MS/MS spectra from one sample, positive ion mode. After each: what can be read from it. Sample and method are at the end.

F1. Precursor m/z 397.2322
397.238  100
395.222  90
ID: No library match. Ranked ion formulas (unconfirmed): C18H38O7P+ (43% of fragment height). RT = 4.3 min

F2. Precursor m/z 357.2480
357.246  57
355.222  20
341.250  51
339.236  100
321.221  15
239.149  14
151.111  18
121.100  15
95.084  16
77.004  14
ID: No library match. Ranked ion formulas (unconfirmed): C20H37O3S+ (33% of fragment height). Losses from the precursor: H2O to 339.236. RT = 4.2 min

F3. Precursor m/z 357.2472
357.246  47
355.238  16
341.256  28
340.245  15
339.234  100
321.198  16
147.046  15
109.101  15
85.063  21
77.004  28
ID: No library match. Ranked ion formulas (unconfirmed): C20H37O3S+ (50% of fragment height). Small ions: 109.101 C8H13+. RT = 4.1 min

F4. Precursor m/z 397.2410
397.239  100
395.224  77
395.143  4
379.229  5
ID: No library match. Ranked ion formulas (unconfirmed): C23H30FN4O+ (56% of fragment height). The first would be C23H29FN4O as [M+H]+. RT = 4.3 min

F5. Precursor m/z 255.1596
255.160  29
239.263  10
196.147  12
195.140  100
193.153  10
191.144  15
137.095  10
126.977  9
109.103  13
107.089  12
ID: Ion formula probably C14H23O4+. (p = 0.83). RT = 4.3 min.
Assigned peaks: 255.160 C14H23O4+ (precursor); 195.140 C12H19O2+; 191.144 C13H19O+; 137.095 C9H13O+; 109.103 C8H13+

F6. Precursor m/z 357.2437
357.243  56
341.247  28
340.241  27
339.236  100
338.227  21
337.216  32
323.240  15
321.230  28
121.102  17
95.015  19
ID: Ion formula probably C23H33O3+. RT = 4.3 min

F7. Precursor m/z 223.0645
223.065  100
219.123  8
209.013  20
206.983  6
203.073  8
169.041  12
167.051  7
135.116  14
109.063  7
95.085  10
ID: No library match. Formula: undetermined. Small ions: 95.085 C7H11+. RT = 4.2 min

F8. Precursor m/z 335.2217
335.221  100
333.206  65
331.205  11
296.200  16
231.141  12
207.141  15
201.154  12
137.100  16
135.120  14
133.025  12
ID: Ion formula probably C20H31O4+. RT = 4.1 min

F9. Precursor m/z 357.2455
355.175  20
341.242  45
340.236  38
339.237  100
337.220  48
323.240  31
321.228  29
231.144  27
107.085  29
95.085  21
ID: Ion formula probably C23H33O3+. A better scan would help confirm this. RT = 4.2 min

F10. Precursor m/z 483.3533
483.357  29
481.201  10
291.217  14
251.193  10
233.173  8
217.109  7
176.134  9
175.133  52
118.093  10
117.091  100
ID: [M+H]+ of C24H50O9, probably PPG (8), CC(O)COC(C)COC(C)COC(C)COC(C)COC(C)COC(C)COC(C)CO. Class: Organooxygen compounds. (p = 0.83). RT = 4.2 min.
Chance of each structure for C24H50O9 [M+H]+: PPG (8), CC(O)COC(C)COC(C)COC(C)COC(C)COC(C)COC(C)COC(C)CO: 0.83; CC(O)COC(C)COC(C)COC(C)COCC(C)OCC(C)OCC(C)OCC(C)O: 0.04; other: 0.13
Assigned peaks: 483.357 C24H51O9+ (precursor); 291.217 C15H31O5+; 175.133 C9H19O3+; 117.091 C6H13O2+

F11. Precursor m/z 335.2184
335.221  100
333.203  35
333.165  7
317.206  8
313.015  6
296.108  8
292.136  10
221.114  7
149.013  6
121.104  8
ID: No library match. Ranked ion formulas (unconfirmed): C15H31N2O6+ (38% of fragment height). Losses from the precursor: H2O to 317.206. RT = 4.3 min

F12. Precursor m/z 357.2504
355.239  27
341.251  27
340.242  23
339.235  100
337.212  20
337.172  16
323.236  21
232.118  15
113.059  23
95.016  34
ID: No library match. Formula: undetermined. RT = 4.1 min

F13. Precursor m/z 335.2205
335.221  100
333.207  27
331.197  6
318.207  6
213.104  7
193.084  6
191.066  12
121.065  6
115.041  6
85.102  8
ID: Ion formula probably C20H31O4+. A better scan would help confirm this. RT = 4.3 min

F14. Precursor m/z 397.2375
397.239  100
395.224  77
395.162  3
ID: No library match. Ranked ion formulas (unconfirmed): C25H33O4+ (41% of fragment height). RT = 4.1 min

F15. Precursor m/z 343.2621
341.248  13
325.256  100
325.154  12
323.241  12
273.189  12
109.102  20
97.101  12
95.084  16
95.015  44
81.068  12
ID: Ion formula probably C23H35O2+. RT = 4.2 min

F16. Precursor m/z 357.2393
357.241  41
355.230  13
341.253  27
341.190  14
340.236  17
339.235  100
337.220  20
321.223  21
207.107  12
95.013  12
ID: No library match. Formula: undetermined. Small ions: 95.013 C5H3O2+. RT = 4.1 min

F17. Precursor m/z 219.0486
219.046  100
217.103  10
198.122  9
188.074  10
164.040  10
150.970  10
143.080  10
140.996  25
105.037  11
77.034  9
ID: Ion formula probably C12H11O2S+. RT = 4.1 min

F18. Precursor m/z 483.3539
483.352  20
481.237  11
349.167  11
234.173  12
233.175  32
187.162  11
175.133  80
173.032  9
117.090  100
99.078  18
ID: [M+H]+ of C24H50O9, probably PPG (8), CC(O)COC(C)COC(C)COC(C)COC(C)COC(C)COC(C)COC(C)CO. Class: Organooxygen compounds. (p = 0.83). RT = 4.3 min.
Chance of each structure for C24H50O9 [M+H]+: PPG (8), CC(O)COC(C)COC(C)COC(C)COC(C)COC(C)COC(C)COC(C)CO: 0.83; CC(O)COC(C)COC(C)COC(C)COCC(C)OCC(C)OCC(C)OCC(C)O: 0.04; other: 0.13
Assigned peaks: 483.352 C24H51O9+ (precursor); 233.175 C12H25O4+; 175.133 C9H19O3+; 117.090 C6H13O2+

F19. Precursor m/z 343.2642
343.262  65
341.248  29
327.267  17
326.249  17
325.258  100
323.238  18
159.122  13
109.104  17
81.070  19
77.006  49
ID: Ion formula probably C23H35O2+. RT = 4.2 min

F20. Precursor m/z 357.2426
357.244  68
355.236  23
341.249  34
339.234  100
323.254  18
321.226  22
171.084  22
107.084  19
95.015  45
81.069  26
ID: Composition C23H33O3+; not identified further. Much of the strong signal is not assigned to this ion. RT = 4.1 min

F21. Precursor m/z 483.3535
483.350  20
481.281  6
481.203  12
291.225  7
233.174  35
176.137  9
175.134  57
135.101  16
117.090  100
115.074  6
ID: [M+H]+ of C24H50O9, probably PPG (8), CC(O)COC(C)COC(C)COC(C)COC(C)COC(C)COC(C)COC(C)CO. (p = 0.83). RT = 4.3 min.
Chance of each structure for C24H50O9 [M+H]+: PPG (8), CC(O)COC(C)COC(C)COC(C)COC(C)COC(C)COC(C)COC(C)CO: 0.83; CC(O)COC(C)COC(C)COC(C)COCC(C)OCC(C)OCC(C)OCC(C)O: 0.04; other: 0.13
Assigned peaks: 483.350 C24H51O9+ (precursor); 233.174 C12H25O4+; 175.134 C9H19O3+; 135.101 C6H15O3+; 117.090 C6H13O2+; 115.074 C6H11O2+

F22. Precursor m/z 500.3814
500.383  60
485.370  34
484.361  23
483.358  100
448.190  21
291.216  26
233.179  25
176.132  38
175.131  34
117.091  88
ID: Composition C24H54NO9+; not identified further. A better scan would help confirm this. RT = 4.2 min

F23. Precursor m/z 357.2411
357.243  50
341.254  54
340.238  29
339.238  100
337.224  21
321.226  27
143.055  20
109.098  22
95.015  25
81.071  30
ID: Ion formula probably C23H33O3+. A better scan would help confirm this. Much of the strong signal is not assigned to this ion. RT = 4.1 min

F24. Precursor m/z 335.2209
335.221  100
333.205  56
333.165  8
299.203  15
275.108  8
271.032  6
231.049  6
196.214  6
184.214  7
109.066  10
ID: Ion formula probably C20H31O4+. A better scan would help confirm this. RT = 4.3 min

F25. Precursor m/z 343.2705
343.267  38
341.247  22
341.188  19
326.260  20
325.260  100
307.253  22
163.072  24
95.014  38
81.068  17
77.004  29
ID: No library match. Formula: undetermined. Losses from the precursor: H2O to 325.260. RT = 4.1 min

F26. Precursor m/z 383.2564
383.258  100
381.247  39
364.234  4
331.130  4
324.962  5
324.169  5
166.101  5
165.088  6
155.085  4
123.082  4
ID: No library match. Formula: undetermined. Small ions: 123.082 C8H11O+. RT = 4.3 min

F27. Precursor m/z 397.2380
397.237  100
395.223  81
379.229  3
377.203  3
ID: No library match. Ranked ion formulas (unconfirmed): C25H33O4+ (30% of fragment height). The first would be C25H32O4 as [M+H]+. RT = 4.3 min

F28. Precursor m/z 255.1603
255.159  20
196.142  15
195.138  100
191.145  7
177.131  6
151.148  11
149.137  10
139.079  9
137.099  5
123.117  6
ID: Ion formula probably C14H23O4+. (p = 0.63). RT = 4.3 min.
Assigned peaks: 255.159 C14H23O4+ (precursor); 195.138 C12H19O2+; 151.148 C11H19+; 123.117 C9H15+

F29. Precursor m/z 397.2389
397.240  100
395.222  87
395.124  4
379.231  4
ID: Ion formula probably C26H29N4+. RT = 4.2 min

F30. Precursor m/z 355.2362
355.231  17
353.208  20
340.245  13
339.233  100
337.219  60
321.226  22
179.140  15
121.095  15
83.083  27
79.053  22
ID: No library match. Formula: undetermined. RT = 4.2 min

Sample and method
Acquired on: impact
Run type: blank
Method: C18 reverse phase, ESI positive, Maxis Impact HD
Project: Malawi Legume Study
